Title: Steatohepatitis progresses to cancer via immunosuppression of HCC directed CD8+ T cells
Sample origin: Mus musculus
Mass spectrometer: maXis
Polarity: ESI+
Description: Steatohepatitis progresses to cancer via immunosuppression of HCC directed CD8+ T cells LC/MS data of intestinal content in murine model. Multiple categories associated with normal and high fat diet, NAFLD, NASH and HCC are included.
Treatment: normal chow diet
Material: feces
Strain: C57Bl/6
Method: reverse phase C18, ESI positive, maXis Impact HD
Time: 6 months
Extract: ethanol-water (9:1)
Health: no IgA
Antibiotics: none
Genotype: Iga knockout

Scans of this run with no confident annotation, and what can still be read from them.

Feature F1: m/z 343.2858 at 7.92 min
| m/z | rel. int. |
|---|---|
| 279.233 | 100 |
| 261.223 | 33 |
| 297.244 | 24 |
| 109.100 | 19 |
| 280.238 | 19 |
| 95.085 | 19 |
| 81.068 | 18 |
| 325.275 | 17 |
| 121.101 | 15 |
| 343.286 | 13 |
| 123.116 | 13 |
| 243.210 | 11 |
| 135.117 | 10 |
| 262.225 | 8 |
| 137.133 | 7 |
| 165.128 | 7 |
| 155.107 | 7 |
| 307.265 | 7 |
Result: Ion formula probably C20H39O4+. This scan alone may not settle the call.

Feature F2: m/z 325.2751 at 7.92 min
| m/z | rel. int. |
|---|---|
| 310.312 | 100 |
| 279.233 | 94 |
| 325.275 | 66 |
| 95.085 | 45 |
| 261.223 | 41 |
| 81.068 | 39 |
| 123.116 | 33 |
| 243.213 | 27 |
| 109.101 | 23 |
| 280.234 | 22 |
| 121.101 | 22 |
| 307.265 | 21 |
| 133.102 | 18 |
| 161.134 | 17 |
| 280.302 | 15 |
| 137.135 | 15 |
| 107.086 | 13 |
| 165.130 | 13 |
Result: Ion formula C20H37O3+; adduct and structure open. This scan alone may not settle the call.

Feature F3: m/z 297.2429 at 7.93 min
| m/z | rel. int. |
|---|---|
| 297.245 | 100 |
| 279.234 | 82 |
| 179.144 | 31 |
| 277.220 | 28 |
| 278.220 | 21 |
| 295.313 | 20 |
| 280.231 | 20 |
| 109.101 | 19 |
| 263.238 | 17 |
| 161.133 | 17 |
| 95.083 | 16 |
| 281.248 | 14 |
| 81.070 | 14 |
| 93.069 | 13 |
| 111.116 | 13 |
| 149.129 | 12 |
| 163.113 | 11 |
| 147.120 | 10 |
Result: Fragments with one fitting formula: 111.116 C8H15+, 109.101 C8H13+, 93.069 C7H9+, 81.070 C6H9+.

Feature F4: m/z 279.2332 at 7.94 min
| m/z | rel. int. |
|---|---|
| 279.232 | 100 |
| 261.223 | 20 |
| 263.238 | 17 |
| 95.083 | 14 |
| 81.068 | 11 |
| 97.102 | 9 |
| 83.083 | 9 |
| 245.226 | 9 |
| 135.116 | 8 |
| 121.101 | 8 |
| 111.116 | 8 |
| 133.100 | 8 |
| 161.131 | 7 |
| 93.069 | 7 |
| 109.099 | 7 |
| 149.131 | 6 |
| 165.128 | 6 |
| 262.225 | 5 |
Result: Ion formula C18H31O2+; adduct and structure open. This scan alone may not settle the call.

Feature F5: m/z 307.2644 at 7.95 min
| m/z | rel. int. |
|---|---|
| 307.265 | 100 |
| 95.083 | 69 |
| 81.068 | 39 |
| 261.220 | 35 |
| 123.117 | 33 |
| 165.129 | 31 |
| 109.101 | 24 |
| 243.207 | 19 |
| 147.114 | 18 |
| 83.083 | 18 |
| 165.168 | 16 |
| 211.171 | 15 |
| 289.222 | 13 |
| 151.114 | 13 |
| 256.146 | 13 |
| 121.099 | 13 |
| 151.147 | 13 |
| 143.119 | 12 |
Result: Losses from the precursor: C2H6O to 261.220. Fragments with one fitting formula: 151.147 C11H19+, 123.117 C9H15+, 109.101 C8H13+.

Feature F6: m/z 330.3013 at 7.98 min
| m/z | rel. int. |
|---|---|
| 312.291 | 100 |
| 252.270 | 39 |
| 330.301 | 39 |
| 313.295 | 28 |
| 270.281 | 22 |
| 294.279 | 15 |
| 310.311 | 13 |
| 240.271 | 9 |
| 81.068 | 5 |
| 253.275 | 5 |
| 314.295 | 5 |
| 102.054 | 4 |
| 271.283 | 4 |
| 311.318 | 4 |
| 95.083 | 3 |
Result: Ion formula C19H40NO3+; adduct and structure open. This scan alone may not settle the call.

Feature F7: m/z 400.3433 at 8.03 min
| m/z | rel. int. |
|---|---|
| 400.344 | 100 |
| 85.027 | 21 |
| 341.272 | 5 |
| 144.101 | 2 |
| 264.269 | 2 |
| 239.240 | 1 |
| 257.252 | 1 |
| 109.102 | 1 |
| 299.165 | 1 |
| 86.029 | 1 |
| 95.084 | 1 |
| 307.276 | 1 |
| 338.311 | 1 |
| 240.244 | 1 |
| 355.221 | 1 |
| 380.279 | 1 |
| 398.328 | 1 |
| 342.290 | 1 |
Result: Ion formula C23H46NO4+; adduct and structure open. This scan alone may not settle the call.

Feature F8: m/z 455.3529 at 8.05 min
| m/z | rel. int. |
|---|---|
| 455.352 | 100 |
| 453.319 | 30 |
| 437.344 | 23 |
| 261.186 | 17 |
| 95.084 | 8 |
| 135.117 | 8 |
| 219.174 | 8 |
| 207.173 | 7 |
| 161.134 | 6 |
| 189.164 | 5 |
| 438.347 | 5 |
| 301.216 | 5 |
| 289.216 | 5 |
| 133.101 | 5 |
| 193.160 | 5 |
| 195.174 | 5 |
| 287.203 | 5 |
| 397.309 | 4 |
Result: Ion formula probably C30H47O3+. This scan alone may not settle the call.

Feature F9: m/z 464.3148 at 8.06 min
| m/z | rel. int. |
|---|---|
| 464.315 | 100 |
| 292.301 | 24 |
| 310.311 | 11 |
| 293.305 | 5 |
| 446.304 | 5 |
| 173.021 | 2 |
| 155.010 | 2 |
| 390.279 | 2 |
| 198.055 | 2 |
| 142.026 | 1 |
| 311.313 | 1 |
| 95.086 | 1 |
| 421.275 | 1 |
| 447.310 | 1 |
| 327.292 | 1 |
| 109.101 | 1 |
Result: C23H47NO6P+; most likely C23H46NO6P as [M+H]+. No structure assigned.

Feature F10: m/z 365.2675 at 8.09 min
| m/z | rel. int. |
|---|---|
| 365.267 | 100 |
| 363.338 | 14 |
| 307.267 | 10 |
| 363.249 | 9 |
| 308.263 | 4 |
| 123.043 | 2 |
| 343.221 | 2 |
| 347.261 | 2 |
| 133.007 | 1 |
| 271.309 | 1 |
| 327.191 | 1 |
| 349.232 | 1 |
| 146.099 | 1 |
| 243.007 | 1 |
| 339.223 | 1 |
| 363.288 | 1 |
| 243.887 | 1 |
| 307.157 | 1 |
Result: Ion formula probably C20H38NaO4+. This ion alone may not settle the call.

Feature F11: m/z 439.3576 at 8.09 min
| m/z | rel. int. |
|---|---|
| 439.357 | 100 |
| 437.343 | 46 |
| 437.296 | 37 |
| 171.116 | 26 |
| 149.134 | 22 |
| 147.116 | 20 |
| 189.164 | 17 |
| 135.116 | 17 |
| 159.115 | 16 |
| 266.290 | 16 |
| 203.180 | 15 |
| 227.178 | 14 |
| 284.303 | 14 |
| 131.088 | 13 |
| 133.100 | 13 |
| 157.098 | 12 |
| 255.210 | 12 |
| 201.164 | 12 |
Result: Ion formula C30H47O2+; adduct and structure open.

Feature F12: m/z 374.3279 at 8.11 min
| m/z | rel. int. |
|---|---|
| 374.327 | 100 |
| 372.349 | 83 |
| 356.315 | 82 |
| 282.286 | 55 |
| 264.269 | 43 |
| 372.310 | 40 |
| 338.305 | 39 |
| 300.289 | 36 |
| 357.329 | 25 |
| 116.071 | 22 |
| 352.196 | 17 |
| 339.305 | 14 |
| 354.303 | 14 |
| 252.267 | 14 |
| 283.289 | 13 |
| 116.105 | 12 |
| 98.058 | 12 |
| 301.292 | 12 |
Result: Ion formula probably C21H44NO4+.

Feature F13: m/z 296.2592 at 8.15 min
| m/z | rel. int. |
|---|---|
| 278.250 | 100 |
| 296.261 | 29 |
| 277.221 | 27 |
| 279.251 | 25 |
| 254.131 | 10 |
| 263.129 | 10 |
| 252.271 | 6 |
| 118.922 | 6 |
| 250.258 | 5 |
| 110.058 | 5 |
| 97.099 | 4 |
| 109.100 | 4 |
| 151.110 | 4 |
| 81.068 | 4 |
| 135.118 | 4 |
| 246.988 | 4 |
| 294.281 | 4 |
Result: Ion formula C18H34NO2+; adduct and structure open. This scan alone may not settle the call.

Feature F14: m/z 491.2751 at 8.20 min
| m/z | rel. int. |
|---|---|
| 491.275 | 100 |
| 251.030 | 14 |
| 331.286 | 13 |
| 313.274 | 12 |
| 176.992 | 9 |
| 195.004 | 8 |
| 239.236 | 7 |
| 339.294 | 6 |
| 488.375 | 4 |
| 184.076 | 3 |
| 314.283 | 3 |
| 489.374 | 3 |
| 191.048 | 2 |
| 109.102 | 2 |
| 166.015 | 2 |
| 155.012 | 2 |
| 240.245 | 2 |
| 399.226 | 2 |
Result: Ion formula probably C22H45NaO8P+. This scan alone may not settle the call.

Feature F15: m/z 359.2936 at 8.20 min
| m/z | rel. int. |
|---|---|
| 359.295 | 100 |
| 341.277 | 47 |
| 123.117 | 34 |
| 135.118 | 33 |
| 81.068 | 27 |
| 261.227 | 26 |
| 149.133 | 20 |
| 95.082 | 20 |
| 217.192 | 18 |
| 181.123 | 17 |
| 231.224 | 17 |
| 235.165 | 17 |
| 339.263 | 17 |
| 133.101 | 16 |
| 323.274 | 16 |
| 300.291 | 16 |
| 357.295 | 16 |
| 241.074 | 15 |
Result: Fragments with one fitting formula: 149.133 C11H17+, 133.101 C10H13+, 123.117 C9H15+.

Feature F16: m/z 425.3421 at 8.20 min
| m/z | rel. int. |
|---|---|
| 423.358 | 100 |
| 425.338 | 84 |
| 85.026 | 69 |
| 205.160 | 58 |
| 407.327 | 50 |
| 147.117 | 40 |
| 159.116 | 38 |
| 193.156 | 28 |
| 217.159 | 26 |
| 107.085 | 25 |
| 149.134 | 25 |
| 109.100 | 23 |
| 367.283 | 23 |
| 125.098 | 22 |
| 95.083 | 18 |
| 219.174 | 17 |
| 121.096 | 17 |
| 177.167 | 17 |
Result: Ion formula probably C29H45O2+.

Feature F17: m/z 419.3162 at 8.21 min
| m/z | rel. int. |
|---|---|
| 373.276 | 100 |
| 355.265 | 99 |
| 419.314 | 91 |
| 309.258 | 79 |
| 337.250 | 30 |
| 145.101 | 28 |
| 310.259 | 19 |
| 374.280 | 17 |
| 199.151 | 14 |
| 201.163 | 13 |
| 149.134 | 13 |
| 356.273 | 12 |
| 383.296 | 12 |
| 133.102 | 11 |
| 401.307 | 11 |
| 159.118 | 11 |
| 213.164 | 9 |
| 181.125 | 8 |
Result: Ion formula C26H43O4+; adduct and structure open. This scan alone may not settle the call.

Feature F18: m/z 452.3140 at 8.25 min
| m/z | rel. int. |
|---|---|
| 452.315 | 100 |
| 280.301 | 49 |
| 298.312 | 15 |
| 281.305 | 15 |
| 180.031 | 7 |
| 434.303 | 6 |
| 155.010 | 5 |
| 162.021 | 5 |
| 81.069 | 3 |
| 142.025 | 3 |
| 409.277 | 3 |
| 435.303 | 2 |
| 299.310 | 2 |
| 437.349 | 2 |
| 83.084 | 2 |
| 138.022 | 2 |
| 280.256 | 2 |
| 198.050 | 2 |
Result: Ion formula probably C22H47NO6P+. This scan alone may not settle the call.

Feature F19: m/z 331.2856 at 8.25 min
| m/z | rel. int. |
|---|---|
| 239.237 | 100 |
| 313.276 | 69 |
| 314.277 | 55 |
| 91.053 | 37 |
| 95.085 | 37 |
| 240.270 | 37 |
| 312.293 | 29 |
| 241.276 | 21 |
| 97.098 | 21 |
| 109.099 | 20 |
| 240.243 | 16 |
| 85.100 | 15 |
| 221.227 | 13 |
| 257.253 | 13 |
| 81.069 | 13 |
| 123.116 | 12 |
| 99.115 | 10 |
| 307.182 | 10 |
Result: C19H39O4+; most likely C19H38O4 as [M+H]+. No structure assigned.

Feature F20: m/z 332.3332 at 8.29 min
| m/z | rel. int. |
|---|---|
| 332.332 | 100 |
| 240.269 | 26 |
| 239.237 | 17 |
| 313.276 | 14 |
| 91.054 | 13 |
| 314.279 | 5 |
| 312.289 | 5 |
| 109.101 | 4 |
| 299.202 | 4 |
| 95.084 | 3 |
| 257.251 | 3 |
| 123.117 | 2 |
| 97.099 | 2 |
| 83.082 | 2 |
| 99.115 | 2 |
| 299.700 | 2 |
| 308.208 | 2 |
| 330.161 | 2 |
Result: [M]+ of C23H42N; a weak lead is Benzyl-dimethyl-tetradecylammonium, CCCCCCCCCCCCCC[N+](C)(C)Cc1ccccc1 or something close to it.

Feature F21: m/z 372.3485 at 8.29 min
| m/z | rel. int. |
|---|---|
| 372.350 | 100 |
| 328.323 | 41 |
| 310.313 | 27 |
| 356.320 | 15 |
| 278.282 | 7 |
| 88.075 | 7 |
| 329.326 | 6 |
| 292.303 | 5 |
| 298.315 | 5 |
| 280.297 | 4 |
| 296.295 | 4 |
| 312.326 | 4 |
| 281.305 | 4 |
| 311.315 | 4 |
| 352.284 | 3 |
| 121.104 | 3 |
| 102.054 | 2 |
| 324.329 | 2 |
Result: Losses from the precursor: C2H4O2 to 312.326. Fragments with one fitting formula: 88.075 C4H10NO+.

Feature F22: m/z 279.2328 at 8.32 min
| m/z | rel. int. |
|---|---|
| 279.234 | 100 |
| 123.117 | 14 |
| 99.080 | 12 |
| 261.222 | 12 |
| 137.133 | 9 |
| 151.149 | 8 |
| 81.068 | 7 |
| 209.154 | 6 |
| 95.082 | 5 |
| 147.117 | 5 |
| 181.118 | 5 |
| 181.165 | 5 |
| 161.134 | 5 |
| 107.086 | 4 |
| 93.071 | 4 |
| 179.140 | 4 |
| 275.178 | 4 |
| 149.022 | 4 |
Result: Losses from the precursor: H2O to 261.222. Tentative formulas, best first: C18H31O2+ (score 0.79, explains 36%). Assuming C18H31O2+: peaks explained: 261.222 C18H29O+, 209.154 C13H21O2+, 147.117 C11H15+, 137.133 C10H17+, 123.117 C9H15+, 99.080 C6H11O+.

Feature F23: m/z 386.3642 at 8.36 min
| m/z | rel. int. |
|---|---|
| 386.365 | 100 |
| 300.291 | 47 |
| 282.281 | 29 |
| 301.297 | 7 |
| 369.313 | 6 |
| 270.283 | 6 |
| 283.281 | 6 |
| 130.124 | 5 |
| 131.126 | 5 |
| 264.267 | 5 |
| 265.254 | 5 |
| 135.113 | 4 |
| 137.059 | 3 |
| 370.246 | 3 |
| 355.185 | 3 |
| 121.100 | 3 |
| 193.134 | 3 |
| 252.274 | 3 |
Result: Fragments with one fitting formula: 121.100 C9H13+.

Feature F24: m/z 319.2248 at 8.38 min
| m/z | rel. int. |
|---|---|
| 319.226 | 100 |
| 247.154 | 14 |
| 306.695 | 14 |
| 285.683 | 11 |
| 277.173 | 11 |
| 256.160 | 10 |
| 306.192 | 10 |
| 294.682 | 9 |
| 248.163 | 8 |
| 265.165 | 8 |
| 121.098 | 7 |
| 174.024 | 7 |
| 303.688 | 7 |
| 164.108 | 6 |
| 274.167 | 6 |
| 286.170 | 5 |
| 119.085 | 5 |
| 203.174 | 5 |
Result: Losses from the precursor: C2H7N to 274.167. Fragments with one fitting formula: 119.085 C9H11+.

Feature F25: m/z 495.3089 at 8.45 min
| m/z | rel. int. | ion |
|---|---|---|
| 155.011 | 100 | C3H8O5P+ |
| 229.048 | 51 |  |
| 495.310 | 51 | C24H48O8P+ (precursor) |
| 173.022 | 34 | C3H10O6P+ |
| 98.984 | 26 | H4O4P+ |
| 247.058 | 8 | C6H16O8P+ |
| 327.288 | 7 | C20H39O3+ |
| 421.271 | 6 | C21H42O6P+ (C3H6O2 lost) |
| 156.015 | 4 |  |
| 249.256 | 4 |  |
| 313.275 | 3 |  |
| 97.099 | 3 |  |
| 95.086 | 3 |  |
| 305.286 | 3 |  |
| 171.012 | 3 |  |
Result: Likely the lipid LPG O-18:2 (C24H47O8P, [M+H]+).
